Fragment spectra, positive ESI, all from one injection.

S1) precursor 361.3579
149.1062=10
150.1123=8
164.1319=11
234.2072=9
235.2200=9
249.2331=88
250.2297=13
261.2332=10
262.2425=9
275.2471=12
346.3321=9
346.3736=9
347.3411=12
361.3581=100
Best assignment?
Best ion formula, uncertain: C24H45N2+. RT 10.4 min.
Peak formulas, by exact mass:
249.2331 = C16H29N2+
261.2332 = C17H29N2+
275.2471 = C18H31N2+
347.3411 = C23H43N2+
361.3581 = C24H45N2+ (precursor)

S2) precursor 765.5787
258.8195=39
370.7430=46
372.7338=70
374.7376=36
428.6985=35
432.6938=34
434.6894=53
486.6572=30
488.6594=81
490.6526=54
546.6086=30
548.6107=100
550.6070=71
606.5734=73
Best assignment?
Best ion formula, uncertain: C43H83NaO7P+. Another ion of the same compound would help confirm this. Much of the strong signal is not assigned to this ion. RT 12.3 min.

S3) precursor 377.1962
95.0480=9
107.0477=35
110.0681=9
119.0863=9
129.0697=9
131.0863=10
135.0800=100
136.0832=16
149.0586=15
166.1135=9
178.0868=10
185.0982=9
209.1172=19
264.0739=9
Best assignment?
[M+H]+ of C21H28O6, probably Bisphenol A bis(2,3-dihydroxypropyl) ether, CC(C)(c1ccc(OCC(O)CO)cc1)c1ccc(OCC(O)CO)cc1. Likely class: Benzene and substituted derivatives. RT 4.3 min.
Structure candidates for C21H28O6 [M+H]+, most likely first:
Bisphenol A bis(2,3-dihydroxypropyl) ether, CC(C)(c1ccc(OCC(O)CO)cc1)c1ccc(OCC(O)CO)cc1 (83%)
something else (17%)
Peak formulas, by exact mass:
119.0863 = C9H11+
129.0697 = C10H9+
131.0863 = C10H11+
135.0800 = C9H11O+
209.1172 = C12H17O3+ (*C(C)(C)c1ccc(OCC(O)CO)cc1)

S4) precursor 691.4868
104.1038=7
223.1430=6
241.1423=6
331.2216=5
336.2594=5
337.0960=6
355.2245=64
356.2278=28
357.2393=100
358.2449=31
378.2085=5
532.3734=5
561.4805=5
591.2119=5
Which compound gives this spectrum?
Ranked ion formulas (unconfirmed): C39H67N2O8+ (score 0.10, explains 82%). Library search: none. RT 7.4 min.

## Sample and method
Source given for the study: Porites
Mass spectrometer: maXis
Run details: method: maXis QTOF
Project: Coral Interface Metabolomics
Keywords: Coral
